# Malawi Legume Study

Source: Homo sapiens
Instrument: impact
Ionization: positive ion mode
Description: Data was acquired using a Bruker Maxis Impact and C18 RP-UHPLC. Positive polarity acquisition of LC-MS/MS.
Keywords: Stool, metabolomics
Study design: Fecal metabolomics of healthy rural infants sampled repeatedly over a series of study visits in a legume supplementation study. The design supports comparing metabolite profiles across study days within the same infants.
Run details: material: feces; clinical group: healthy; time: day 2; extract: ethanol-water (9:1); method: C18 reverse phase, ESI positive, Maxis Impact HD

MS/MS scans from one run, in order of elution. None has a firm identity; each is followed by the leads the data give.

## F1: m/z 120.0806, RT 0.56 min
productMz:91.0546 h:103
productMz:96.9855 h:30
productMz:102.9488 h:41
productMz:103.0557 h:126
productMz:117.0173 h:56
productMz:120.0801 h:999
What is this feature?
Best ion formula, uncertain: C8H10N+. This scan alone may not settle the call.

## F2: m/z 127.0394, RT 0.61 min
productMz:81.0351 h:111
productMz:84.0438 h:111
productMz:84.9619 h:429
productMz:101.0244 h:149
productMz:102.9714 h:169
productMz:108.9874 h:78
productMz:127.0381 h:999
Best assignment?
Best ion formula, uncertain: C6H7O3+. This scan alone may not settle the call.

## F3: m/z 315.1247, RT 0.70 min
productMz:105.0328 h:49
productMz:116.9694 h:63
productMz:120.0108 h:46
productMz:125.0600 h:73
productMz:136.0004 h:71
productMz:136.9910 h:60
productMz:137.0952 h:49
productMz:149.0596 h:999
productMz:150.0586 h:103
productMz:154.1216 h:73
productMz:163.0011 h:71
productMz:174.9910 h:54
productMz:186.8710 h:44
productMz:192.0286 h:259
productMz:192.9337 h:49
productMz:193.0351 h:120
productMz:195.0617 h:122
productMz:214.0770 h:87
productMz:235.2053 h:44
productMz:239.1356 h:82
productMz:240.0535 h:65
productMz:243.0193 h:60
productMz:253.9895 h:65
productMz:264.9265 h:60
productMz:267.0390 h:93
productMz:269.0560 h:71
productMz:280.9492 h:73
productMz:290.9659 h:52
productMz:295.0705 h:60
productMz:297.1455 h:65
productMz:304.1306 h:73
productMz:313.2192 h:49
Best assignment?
Likely Diethylene glycol dibenzoate, O=C(OCCOCCOC(=O)c1ccccc1)c1ccccc1 (C18H18O5, [M+H]+). This scan alone may not settle the call. Estimated probability 0.85.
Structure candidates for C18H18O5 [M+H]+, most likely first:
- Diethylene glycol dibenzoate, O=C(OCCOCCOC(=O)c1ccccc1)c1ccccc1 85%
- something else 15%

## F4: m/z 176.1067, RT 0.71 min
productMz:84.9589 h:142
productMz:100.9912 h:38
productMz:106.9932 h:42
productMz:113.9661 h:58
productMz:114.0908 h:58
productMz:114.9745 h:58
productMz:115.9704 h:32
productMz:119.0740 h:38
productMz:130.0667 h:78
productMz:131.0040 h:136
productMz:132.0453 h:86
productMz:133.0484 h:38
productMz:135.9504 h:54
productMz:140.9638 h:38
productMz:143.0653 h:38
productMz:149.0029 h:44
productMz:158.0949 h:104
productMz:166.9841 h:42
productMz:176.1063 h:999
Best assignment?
Precursor loses H2O to 158.0949. Best ion formula, uncertain: C11H14NO+.

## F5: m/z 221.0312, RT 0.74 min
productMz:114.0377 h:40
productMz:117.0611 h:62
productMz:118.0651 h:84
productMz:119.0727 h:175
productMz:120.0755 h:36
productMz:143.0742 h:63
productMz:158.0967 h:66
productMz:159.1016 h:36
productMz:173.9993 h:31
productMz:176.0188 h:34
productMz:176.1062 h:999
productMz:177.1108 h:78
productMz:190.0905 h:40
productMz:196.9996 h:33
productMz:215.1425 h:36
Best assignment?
No annotation.

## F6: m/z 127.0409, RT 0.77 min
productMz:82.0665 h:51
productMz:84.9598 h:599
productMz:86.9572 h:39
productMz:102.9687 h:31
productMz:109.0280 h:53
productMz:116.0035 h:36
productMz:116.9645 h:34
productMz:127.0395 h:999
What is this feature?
Likely inorganic or metal-containing ion. Estimated probability 0.80.

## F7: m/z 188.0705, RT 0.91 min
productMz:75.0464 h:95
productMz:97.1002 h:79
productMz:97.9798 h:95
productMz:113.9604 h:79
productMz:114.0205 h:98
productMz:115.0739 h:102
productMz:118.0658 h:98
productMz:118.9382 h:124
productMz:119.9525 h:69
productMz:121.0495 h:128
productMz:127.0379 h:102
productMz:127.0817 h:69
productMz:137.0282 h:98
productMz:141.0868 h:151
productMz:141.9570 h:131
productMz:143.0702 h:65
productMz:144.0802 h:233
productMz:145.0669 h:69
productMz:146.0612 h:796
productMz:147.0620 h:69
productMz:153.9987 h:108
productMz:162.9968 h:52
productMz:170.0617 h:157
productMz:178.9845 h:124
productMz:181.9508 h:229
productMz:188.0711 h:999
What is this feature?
Precursor loses CO2 to 144.0802. Assigned ions: 146.0612 C9H8NO+, 144.0802 C10H10N+, 118.0658 C8H8N+. Ion formula C11H10NO2+; adduct and structure open.

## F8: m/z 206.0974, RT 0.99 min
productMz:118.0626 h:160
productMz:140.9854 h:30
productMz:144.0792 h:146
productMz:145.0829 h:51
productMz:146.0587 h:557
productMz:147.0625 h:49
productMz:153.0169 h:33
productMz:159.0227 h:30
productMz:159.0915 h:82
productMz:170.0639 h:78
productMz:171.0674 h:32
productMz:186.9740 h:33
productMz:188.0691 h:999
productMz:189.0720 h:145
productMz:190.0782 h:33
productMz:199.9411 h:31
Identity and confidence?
Best ion formula, uncertain: C15H12N+. May be an in-source fragment. Much of the strong signal is not assigned to this ion.

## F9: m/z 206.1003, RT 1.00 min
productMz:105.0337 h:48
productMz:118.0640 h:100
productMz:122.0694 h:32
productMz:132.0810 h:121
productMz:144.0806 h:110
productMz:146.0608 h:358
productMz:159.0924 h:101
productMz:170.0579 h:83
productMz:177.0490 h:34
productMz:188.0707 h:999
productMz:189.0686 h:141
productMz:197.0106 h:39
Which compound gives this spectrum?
Small ions: 144.0806 C10H10N+, 132.0810 C9H10N+.

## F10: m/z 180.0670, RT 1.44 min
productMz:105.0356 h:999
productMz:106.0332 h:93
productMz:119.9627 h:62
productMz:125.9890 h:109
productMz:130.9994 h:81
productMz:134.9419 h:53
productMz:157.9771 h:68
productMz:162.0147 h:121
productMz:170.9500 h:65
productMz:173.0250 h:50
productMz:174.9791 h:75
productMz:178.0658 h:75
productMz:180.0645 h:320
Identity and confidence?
Precursor loses C2H5NO2 to 105.0356. Best ion formula, uncertain: C9H10NO3+. This scan alone may not settle the call. Much of the strong signal is not assigned to this ion.

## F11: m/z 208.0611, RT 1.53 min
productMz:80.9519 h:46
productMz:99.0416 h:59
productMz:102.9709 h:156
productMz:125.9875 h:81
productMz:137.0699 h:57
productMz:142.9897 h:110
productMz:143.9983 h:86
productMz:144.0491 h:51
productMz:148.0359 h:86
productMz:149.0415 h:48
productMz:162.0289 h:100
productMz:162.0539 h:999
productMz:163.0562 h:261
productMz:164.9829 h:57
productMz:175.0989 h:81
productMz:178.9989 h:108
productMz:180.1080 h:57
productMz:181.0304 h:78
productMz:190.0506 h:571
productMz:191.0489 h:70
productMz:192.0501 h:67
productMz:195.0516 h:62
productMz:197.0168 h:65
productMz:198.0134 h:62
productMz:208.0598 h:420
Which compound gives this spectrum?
Precursor loses H2O to 190.0506. C10H10NO4+; most likely C10H9NO4 as [M+H]+. No structure assigned. This scan alone may not settle the call. Estimated probability 0.92.
Structure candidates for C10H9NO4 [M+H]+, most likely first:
- 2-(6-hydroxy-2-oxo-1,3-dihydroindol-3-yl)acetic acid, O=C(O)CC1C(=O)Nc2cc(O)ccc21 15%
- 2-(5-hydroxy-2-oxo-1,3-dihydroindol-3-yl)acetic acid, O=C(O)CC1C(=O)Nc2ccc(O)cc21 (in silico) 6%
- something else 79%

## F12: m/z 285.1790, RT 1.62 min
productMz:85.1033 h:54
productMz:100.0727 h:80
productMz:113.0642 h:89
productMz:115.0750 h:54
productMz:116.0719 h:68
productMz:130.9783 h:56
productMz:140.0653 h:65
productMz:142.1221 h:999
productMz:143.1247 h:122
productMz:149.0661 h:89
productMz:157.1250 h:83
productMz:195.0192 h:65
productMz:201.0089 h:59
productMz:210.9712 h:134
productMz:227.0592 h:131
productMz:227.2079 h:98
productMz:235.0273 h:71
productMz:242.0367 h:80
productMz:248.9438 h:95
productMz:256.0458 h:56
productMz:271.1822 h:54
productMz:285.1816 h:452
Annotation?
C14H25N2O4+; most likely C14H24N2O4 as [M+H]+. No structure assigned. This scan alone may not settle the call. Estimated probability 0.76.

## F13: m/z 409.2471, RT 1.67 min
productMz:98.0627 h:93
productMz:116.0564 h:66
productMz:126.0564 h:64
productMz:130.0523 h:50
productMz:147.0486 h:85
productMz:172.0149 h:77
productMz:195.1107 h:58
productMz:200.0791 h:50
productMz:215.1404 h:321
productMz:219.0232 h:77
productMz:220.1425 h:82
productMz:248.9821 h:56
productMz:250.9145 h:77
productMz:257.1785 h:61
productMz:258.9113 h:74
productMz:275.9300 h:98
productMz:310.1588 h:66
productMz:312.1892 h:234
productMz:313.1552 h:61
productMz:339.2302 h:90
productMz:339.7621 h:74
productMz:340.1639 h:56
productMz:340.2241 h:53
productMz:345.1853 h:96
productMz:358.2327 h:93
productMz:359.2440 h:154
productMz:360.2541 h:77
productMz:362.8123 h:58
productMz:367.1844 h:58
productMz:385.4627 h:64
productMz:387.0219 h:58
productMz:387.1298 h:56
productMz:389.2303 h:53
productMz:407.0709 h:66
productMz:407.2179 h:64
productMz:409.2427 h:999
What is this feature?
Best ion formula, uncertain: C20H33N4O5+. This scan alone may not settle the call.

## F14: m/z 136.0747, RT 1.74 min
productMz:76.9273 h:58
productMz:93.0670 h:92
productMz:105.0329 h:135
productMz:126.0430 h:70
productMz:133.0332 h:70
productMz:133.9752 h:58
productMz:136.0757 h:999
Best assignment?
Precursor loses CH5N to 105.0329. Best ion formula, uncertain: C8H10NO+. This scan alone may not settle the call.

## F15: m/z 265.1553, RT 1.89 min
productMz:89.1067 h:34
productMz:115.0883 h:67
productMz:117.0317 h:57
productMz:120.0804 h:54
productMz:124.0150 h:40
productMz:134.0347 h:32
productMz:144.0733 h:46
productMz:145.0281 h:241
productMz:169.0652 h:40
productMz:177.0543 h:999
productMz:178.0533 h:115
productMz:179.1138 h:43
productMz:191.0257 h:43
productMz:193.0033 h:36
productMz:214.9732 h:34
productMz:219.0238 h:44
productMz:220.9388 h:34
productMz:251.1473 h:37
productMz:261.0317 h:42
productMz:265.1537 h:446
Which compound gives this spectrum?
Likely Feruloylputrescine, COc1cc(C=CC(=O)NCCCCN)ccc1O (C14H20N2O3, [M+H]+). Class: Cinnamic acids and derivatives. This scan alone may not settle the call. Estimated probability 0.74.
Structure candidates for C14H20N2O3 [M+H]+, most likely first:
- Feruloylputrescine, COc1cc(C=CC(=O)NCCCCN)ccc1O 74%
- something else 26%

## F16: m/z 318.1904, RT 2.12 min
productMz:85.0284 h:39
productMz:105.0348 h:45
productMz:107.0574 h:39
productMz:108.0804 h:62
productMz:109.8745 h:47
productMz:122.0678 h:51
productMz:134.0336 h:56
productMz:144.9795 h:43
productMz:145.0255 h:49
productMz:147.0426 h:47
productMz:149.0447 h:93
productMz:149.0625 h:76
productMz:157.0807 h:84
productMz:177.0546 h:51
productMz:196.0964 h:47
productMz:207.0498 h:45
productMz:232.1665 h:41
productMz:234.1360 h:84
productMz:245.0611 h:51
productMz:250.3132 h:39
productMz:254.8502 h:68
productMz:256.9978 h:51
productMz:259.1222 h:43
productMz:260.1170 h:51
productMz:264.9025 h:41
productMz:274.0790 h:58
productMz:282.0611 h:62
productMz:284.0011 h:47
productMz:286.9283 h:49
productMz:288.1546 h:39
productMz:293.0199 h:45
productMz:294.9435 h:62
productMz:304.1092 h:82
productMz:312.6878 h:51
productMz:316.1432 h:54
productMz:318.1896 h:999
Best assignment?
Ion formula C15H28NO6+; adduct and structure open. This scan alone may not settle the call.
